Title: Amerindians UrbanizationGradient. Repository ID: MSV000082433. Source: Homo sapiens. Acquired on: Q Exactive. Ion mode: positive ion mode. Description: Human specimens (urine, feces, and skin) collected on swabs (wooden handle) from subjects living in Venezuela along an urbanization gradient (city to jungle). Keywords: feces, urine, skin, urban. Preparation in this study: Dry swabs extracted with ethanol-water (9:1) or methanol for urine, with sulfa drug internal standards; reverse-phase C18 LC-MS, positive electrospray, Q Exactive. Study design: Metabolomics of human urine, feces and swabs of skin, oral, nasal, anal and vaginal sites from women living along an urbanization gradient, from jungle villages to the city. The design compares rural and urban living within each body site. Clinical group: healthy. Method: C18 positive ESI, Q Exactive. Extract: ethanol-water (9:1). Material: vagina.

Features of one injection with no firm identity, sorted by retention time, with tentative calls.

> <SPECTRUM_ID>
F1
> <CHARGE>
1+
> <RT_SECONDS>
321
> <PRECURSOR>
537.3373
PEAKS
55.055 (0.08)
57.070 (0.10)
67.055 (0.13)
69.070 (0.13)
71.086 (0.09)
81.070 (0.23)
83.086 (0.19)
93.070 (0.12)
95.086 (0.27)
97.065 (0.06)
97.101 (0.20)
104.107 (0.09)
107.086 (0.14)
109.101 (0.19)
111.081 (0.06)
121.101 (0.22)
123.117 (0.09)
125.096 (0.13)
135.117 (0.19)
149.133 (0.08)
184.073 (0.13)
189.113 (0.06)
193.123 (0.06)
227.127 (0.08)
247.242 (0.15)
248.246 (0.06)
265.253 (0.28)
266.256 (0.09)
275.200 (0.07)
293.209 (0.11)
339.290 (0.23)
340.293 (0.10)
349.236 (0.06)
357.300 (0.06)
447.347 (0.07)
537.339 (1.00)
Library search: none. Candidate ion formulas, none certain: C25H49N2O10+ 0.29. Fragments with one fitting formula: 149.133 C11H17+, 135.117 C10H15+, 123.117 C9H15+, 111.081 C7H11O+, 109.101 C8H13+, 107.086 C8H11+, 104.107 C5H14NO+, 97.101 C7H13+, 97.065 C6H9O+, 95.086 C7H11+, 93.070 C7H9+, 83.086 C6H11+, 81.070 C6H9+, 71.086 C5H11+, 69.070 C5H9+, 67.055 C5H7+, 57.070 C4H9+, 55.055 C4H7+. Often a marker: 104.107 (choline); isomers are possible.

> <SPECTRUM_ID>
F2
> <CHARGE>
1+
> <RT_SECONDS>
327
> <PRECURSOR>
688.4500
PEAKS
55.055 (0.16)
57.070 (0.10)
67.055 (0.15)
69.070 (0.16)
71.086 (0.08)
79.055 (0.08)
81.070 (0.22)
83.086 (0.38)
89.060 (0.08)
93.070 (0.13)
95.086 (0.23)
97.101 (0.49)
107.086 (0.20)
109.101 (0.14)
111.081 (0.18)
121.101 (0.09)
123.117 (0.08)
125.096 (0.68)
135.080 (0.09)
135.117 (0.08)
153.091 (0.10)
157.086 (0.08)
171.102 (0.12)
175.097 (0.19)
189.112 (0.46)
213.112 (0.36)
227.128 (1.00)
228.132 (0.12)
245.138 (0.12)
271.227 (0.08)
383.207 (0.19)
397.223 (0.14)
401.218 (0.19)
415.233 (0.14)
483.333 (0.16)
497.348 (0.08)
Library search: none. No confident formula. Fragments with one fitting formula: 171.102 C9H15O3+, 157.086 C8H13O3+, 135.117 C10H15+, 123.117 C9H15+, 111.081 C7H11O+, 109.101 C8H13+, 107.086 C8H11+, 97.101 C7H13+, 95.086 C7H11+, 93.070 C7H9+, 89.060 C4H9O2+, 83.086 C6H11+, 81.070 C6H9+, 79.055 C6H7+, 71.086 C5H11+, 69.070 C5H9+, 67.055 C5H7+, 57.070 C4H9+, 55.055 C4H7+.

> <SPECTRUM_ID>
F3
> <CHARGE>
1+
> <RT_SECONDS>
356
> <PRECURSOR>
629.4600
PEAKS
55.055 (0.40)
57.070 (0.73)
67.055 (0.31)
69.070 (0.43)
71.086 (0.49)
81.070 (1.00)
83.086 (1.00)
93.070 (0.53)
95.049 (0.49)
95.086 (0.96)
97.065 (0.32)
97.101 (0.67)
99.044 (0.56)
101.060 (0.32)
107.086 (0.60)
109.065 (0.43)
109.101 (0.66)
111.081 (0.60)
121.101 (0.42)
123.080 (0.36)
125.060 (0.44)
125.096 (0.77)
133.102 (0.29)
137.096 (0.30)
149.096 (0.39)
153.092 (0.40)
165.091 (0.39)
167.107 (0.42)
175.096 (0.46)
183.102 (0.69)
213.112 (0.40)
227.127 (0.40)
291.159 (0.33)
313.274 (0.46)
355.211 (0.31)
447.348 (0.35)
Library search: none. Candidate ion formulas, none certain: C35H65O9+ 0.30. Fragments with one fitting formula: 149.096 C10H13O+, 137.096 C9H13O+, 111.081 C7H11O+, 109.101 C8H13+, 109.065 C7H9O+, 107.086 C8H11+, 101.060 C5H9O2+, 99.044 C5H7O2+, 97.101 C7H13+, 97.065 C6H9O+, 95.086 C7H11+, 95.049 C6H7O+, 93.070 C7H9+, 83.086 C6H11+, 81.070 C6H9+, 71.086 C5H11+, 69.070 C5H9+, 67.055 C5H7+, 57.070 C4H9+, 55.055 C4H7+.

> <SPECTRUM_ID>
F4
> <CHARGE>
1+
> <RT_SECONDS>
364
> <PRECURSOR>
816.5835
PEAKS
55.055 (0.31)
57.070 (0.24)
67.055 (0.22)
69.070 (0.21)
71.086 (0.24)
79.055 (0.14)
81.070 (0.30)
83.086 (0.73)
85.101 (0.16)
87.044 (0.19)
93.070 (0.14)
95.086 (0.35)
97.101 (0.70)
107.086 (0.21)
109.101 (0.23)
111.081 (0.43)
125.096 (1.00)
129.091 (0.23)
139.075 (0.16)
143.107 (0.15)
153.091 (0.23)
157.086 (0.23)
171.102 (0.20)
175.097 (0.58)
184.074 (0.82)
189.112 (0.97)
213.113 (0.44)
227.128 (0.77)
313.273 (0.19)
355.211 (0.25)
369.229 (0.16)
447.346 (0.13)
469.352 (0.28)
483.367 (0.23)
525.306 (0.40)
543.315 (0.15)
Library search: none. No confident formula. Fragments with one fitting formula: 157.086 C8H13O3+, 143.107 C8H15O2+, 129.091 C7H13O2+, 111.081 C7H11O+, 109.101 C8H13+, 107.086 C8H11+, 97.101 C7H13+, 95.086 C7H11+, 93.070 C7H9+, 87.044 C4H7O2+, 85.101 C6H13+, 83.086 C6H11+, 81.070 C6H9+, 79.055 C6H7+, 71.086 C5H11+, 69.070 C5H9+, 67.055 C5H7+, 57.070 C4H9+, 55.055 C4H7+.

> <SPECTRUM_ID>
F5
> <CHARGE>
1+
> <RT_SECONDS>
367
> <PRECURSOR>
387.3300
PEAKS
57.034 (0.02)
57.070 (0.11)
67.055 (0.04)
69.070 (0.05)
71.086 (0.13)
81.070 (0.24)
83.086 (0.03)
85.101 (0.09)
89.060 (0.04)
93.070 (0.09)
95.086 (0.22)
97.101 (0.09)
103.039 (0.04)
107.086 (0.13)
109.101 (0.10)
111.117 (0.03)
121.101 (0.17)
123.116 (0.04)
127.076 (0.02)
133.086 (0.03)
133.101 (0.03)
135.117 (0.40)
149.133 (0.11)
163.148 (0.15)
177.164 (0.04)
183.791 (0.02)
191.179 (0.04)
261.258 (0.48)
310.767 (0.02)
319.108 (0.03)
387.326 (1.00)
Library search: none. No confident formula. Fragments with one fitting formula: 163.148 C12H19+, 149.133 C11H17+, 135.117 C10H15+, 127.076 C7H11O2+, 123.116 C9H15+, 111.117 C8H15+, 109.101 C8H13+, 107.086 C8H11+, 103.039 C4H7O3+, 97.101 C7H13+, 95.086 C7H11+, 93.070 C7H9+, 89.060 C4H9O2+, 85.101 C6H13+, 83.086 C6H11+, 81.070 C6H9+, 71.086 C5H11+, 69.070 C5H9+, 67.055 C5H7+, 57.070 C4H9+.

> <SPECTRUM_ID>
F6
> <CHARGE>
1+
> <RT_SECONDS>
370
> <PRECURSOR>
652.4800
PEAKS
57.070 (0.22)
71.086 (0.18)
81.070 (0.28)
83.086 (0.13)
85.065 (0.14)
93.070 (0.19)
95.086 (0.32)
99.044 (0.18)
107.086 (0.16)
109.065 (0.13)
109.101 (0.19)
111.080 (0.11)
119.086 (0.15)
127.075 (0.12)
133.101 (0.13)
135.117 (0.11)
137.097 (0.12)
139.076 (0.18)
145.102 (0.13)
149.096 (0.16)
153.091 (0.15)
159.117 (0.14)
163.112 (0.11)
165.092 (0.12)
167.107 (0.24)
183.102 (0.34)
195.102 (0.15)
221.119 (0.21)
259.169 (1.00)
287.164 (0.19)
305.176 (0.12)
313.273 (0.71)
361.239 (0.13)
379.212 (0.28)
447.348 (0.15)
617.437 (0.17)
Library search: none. Candidate ion formulas, none certain: C37H66NO8+ 0.51. If C37H66NO8+: assigned ions: 447.348 C28H47O4+, 379.212 C21H31O6+, 361.239 C22H33O4+, 313.273 C19H37O3+, 305.176 C18H25O4+, 287.164 C18H23O3+, 259.169 C17H23O2+, 195.102 C11H15O3+, 183.102 C10H15O3+, 167.107 C10H15O2+, 165.092 C10H13O2+, 163.112 C11H15O+, 159.117 C12H15+, 153.091 C9H13O2+, 149.096 C10H13O+, 145.102 C11H13+, 139.076 C8H11O2+, 137.097 C9H13O+, 135.117 C10H15+, 127.075 C7H11O2+, 119.086 C9H11+, 111.080 C7H11O+, 109.101 C8H13+, 109.065 C7H9O+, 107.086 C8H11+, 99.044 C5H7O2+, 95.086 C7H11+, 93.070 C7H9+, 85.065 C5H9O+, 83.086 C6H11+, 81.070 C6H9+, 71.086 C5H11+, 57.070 C4H9+.

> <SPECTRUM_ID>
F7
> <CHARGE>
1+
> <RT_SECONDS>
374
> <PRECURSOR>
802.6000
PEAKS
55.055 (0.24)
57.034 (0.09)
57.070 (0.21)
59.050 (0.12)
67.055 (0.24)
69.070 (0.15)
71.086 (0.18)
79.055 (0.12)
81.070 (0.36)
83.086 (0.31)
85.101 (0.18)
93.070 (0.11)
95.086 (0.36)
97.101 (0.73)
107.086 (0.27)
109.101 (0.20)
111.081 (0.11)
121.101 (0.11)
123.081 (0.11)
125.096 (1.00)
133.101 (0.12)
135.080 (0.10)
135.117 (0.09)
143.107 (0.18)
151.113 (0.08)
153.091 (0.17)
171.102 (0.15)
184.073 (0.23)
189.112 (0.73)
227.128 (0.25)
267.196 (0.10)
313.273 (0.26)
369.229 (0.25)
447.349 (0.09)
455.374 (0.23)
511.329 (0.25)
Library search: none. No confident formula. Fragments with one fitting formula: 171.102 C9H15O3+, 143.107 C8H15O2+, 135.117 C10H15+, 111.081 C7H11O+, 109.101 C8H13+, 107.086 C8H11+, 97.101 C7H13+, 95.086 C7H11+, 93.070 C7H9+, 85.101 C6H13+, 83.086 C6H11+, 81.070 C6H9+, 79.055 C6H7+, 71.086 C5H11+, 69.070 C5H9+, 67.055 C5H7+, 59.050 C3H7O+, 57.070 C4H9+, 57.034 C3H5O+, 55.055 C4H7+.

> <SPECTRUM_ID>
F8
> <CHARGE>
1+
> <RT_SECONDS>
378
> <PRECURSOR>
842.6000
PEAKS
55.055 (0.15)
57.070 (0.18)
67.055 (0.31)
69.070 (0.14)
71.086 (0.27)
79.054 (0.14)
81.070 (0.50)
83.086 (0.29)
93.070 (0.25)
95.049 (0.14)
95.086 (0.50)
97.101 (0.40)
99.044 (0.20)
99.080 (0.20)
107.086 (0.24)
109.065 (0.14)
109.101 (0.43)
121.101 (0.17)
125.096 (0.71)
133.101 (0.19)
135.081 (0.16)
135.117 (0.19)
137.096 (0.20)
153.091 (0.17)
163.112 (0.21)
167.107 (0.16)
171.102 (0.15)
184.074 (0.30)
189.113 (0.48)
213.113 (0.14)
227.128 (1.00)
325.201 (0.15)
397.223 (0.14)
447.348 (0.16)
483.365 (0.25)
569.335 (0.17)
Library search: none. No confident formula. Fragments with one fitting formula: 163.112 C11H15O+, 137.096 C9H13O+, 135.117 C10H15+, 109.101 C8H13+, 109.065 C7H9O+, 107.086 C8H11+, 99.080 C6H11O+, 97.101 C7H13+, 95.086 C7H11+, 95.049 C6H7O+, 93.070 C7H9+, 83.086 C6H11+, 81.070 C6H9+, 79.054 C6H7+, 71.086 C5H11+, 69.070 C5H9+, 67.055 C5H7+, 57.070 C4H9+, 55.055 C4H7+.

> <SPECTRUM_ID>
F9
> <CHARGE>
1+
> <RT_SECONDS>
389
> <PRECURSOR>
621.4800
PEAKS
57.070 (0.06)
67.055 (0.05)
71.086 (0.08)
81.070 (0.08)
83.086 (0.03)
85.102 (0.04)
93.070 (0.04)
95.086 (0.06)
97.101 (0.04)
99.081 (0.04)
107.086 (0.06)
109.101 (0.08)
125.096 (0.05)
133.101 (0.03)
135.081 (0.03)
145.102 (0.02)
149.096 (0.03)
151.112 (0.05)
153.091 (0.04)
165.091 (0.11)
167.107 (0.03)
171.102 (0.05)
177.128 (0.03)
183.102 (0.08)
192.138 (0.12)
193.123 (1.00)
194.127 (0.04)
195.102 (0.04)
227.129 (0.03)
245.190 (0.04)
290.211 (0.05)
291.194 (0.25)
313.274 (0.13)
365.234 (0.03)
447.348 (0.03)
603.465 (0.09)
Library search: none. Candidate ion formulas, none certain: C31H65N4O8+ 0.10. Fragments with one fitting formula: 171.102 C9H15O3+, 109.101 C8H13+, 107.086 C8H11+, 95.086 C7H11+, 81.070 C6H9+, 71.086 C5H11+, 67.055 C5H7+, 57.070 C4H9+.

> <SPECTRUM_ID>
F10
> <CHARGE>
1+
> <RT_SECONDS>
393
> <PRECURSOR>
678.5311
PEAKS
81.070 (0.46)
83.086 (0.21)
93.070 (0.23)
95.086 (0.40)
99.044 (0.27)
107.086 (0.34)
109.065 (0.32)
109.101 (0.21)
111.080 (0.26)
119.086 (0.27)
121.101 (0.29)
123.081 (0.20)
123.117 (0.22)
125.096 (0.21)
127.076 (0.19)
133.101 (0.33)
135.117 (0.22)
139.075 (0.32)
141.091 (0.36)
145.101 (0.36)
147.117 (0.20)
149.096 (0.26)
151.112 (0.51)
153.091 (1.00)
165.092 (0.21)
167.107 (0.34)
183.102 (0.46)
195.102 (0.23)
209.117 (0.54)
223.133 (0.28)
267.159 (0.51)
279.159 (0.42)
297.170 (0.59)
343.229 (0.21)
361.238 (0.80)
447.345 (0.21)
C40H72NO7+; most likely C40H68O7 as [M+NH4]+. No structure assigned. Confidence 0.72.
Assigned peaks: m/z 81.070 C6H9+; m/z 83.086 C6H11+; m/z 93.070 C7H9+; m/z 95.086 C7H11+; m/z 99.044 C5H7O2+; m/z 107.086 C8H11+; m/z 109.065 C7H9O+; m/z 109.101 C8H13+; m/z 111.080 C7H11O+; m/z 119.086 C9H11+; m/z 123.117 C9H15+; m/z 127.076 C7H11O2+; m/z 135.117 C10H15+; m/z 139.075 C8H11O2+; m/z 141.091 C8H13O2+; m/z 145.101 C11H13+; m/z 147.117 C11H15+; m/z 149.096 C10H13O+; m/z 151.112 C10H15O+; m/z 153.091 C9H13O2+; m/z 165.092 C10H13O2+; m/z 167.107 C10H15O2+; m/z 183.102 C10H15O3+; m/z 195.102 C11H15O3+; m/z 209.117 C12H17O3+; m/z 223.133 C13H19O3+; m/z 267.159 C15H23O4+; m/z 279.159 C16H23O4+; m/z 297.170 C16H25O5+; m/z 343.229 C22H31O3+; m/z 361.238 C22H33O4+; m/z 447.345 C28H47O4+

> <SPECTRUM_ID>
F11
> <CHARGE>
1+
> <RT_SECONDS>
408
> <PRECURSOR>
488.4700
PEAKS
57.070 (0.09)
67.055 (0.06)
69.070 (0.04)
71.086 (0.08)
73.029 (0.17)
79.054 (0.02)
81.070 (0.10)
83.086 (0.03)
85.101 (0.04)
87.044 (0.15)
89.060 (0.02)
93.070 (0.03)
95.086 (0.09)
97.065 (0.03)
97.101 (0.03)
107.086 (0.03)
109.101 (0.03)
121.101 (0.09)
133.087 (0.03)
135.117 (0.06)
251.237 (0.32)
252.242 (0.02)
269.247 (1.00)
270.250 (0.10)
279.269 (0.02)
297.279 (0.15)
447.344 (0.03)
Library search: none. No confident formula. Fragments with one fitting formula: 135.117 C10H15+, 95.086 C7H11+, 87.044 C4H7O2+, 81.070 C6H9+, 73.029 C3H5O2+, 71.086 C5H11+, 67.055 C5H7+, 57.070 C4H9+.

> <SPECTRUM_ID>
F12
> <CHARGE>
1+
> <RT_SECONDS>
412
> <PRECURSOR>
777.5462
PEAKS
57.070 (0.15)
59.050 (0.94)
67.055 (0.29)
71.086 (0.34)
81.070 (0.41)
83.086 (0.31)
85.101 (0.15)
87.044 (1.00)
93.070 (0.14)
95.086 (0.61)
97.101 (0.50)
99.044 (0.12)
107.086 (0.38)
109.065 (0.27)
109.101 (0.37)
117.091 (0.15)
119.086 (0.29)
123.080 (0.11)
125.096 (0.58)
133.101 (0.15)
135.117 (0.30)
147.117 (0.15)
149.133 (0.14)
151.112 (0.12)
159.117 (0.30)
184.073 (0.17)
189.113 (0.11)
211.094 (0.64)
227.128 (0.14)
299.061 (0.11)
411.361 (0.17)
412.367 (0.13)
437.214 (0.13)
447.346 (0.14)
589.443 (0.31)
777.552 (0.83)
Tentative composition C43H78NaO10+.
Assigned peaks: m/z 57.070 C4H9+; m/z 59.050 C3H7O+; m/z 67.055 C5H7+; m/z 71.086 C5H11+; m/z 81.070 C6H9+; m/z 83.086 C6H11+; m/z 85.101 C6H13+; m/z 87.044 C4H7O2+; m/z 93.070 C7H9+; m/z 95.086 C7H11+; m/z 97.101 C7H13+; m/z 99.044 C5H7O2+; m/z 107.086 C8H11+; m/z 109.065 C7H9O+; m/z 109.101 C8H13+; m/z 117.091 C6H13O2+; m/z 119.086 C9H11+; m/z 135.117 C10H15+; m/z 147.117 C11H15+; m/z 149.133 C11H17+; m/z 151.112 C10H15O+; m/z 159.117 C12H15+; m/z 184.073 C9H12O4+•; m/z 189.113 C9H17O4+; m/z 211.094 C9H16NaO4+; m/z 227.128 C12H19O4+; m/z 437.214 C21H34NaO8+; m/z 589.443 C34H62NaO6+; m/z 777.552 C43H78NaO10+ (precursor)

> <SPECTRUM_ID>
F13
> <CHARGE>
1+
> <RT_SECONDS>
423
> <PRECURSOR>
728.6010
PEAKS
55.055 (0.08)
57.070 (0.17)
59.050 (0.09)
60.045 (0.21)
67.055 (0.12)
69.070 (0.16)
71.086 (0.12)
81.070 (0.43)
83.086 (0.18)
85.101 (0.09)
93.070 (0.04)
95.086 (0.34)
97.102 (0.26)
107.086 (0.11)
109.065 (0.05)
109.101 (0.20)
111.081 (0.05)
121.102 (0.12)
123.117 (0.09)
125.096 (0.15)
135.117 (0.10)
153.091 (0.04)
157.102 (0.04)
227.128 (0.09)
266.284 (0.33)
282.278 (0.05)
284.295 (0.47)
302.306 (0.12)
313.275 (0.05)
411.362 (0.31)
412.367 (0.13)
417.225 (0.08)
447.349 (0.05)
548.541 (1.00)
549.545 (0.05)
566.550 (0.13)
Probably HexCer 36:1;O2, C42H81NO8, as [M+H]+. Confidence 0.74.
Assigned peaks: m/z 55.055 C4H7+; m/z 57.070 C4H9+; m/z 59.050 C3H7O+; m/z 60.045 C2H6NO+; m/z 67.055 C5H7+; m/z 69.070 C5H9+; m/z 71.086 C5H11+; m/z 81.070 C6H9+; m/z 83.086 C6H11+; m/z 85.101 C6H13+; m/z 93.070 C7H9+; m/z 95.086 C7H11+; m/z 97.102 C7H13+; m/z 107.086 C8H11+; m/z 109.065 C7H9O+; m/z 109.101 C8H13+; m/z 111.081 C7H11O+; m/z 123.117 C9H15+; m/z 135.117 C10H15+; m/z 153.091 C9H13O2+; m/z 157.102 C12H13+; m/z 227.128 C12H19O4+; m/z 266.284 C18H36N+; m/z 282.278 C18H36NO+; m/z 284.295 C18H38NO+; m/z 302.306 C18H40NO2+; m/z 313.275 C19H37O3+; m/z 548.541 C36H70NO2+; m/z 566.550 C36H72NO3+

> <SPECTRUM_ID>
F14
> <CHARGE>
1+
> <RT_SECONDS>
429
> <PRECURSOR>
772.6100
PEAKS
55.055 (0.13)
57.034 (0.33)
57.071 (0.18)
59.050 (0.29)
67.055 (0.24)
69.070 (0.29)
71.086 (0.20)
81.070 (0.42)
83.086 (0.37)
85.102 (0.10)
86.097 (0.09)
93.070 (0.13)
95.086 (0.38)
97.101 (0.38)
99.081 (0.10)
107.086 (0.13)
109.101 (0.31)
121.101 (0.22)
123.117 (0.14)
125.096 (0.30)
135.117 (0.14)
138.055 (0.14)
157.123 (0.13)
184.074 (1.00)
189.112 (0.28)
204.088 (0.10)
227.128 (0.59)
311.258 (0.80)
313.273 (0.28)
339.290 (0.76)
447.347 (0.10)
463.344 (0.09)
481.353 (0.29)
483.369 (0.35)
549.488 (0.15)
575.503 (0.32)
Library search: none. No confident formula. Fragments with one fitting formula: 157.123 C9H17O2+, 138.055 C7H8NO2+, 135.117 C10H15+, 123.117 C9H15+, 109.101 C8H13+, 107.086 C8H11+, 99.081 C6H11O+, 97.101 C7H13+, 95.086 C7H11+, 93.070 C7H9+, 86.097 C5H12N+, 85.102 C6H13+, 83.086 C6H11+, 81.070 C6H9+, 71.086 C5H11+, 69.070 C5H9+, 67.055 C5H7+, 59.050 C3H7O+, 57.071 C4H9+, 57.034 C3H5O+, 55.055 C4H7+.

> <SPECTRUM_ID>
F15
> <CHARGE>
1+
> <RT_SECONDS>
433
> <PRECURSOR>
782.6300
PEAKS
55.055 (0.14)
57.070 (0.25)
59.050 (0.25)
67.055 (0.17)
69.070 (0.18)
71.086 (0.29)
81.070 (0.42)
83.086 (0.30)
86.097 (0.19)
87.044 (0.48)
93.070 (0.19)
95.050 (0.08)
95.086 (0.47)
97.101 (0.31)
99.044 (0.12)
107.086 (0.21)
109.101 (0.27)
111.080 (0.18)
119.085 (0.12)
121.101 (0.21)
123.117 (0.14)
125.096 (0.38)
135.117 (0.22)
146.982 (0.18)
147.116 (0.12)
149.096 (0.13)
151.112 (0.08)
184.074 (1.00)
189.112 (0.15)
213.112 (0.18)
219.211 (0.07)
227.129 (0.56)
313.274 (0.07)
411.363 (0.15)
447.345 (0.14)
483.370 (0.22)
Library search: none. No confident formula. Fragments with one fitting formula: 151.112 C10H15O+, 149.096 C10H13O+, 147.116 C11H15+, 135.117 C10H15+, 123.117 C9H15+, 119.085 C9H11+, 109.101 C8H13+, 107.086 C8H11+, 97.101 C7H13+, 95.086 C7H11+, 95.050 C6H7O+, 93.070 C7H9+, 87.044 C4H7O2+, 86.097 C5H12N+, 83.086 C6H11+, 81.070 C6H9+, 71.086 C5H11+, 69.070 C5H9+, 67.055 C5H7+, 59.050 C3H7O+, 57.070 C4H9+, 55.055 C4H7+.

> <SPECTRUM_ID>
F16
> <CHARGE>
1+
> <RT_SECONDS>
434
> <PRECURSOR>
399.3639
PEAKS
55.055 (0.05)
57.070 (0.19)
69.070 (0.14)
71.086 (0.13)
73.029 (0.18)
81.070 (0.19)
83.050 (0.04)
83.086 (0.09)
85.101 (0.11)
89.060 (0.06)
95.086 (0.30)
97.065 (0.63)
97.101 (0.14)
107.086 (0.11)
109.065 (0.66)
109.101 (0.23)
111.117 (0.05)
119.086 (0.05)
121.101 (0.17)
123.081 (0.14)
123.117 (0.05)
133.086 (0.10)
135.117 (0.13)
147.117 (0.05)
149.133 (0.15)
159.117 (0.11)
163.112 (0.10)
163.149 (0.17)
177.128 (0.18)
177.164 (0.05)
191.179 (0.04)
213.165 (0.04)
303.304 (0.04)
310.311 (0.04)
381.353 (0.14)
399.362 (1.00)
[M+H]+ of C28H46O; best candidate, uncertain: campest-4-en-3-one, CC(C)C(C)CCC(C)C1CCC2C3CCC4=CC(=O)CCC4(C)C3CCC12C. Class: Steroids and steroid derivatives. Confidence 0.67.
Assigned peaks: m/z 55.055 C4H7+; m/z 57.070 C4H9+; m/z 69.070 C5H9+; m/z 71.086 C5H11+; m/z 81.070 C6H9+; m/z 83.050 C5H7O+; m/z 83.086 C6H11+; m/z 85.101 C6H13+; m/z 95.086 C7H11+; m/z 97.065 C6H9O+; m/z 97.101 C7H13+; m/z 107.086 C8H11+; m/z 109.065 C7H9O+; m/z 109.101 C8H13+; m/z 111.117 C8H15+; m/z 119.086 C9H11+; m/z 123.117 C9H15+; m/z 135.117 C10H15+; m/z 147.117 C11H15+; m/z 149.133 C11H17+; m/z 159.117 C12H15+; m/z 163.112 C11H15O+; m/z 163.149 C12H19+; m/z 177.128 C12H17O+; m/z 177.164 C13H21+; m/z 191.179 C14H23+; m/z 213.165 C16H21+; m/z 303.304 C22H39+ (loss of C6H8O); m/z 381.353 C28H45+ (loss of H2O); m/z 399.362 C28H47O+ (precursor)
Possible structures for C28H46O [M+H]+ (probability): campest-4-en-3-one, CC(C)C(C)CCC(C)C1CCC2C3CCC4=CC(=O)CCC4(C)C3CCC12C: 0.67; CCC(C)CCCC(C)C1CCC2C3CCC4=CC(=O)CCC4(C)C3CCC12C: 0.03; not listed: 0.30
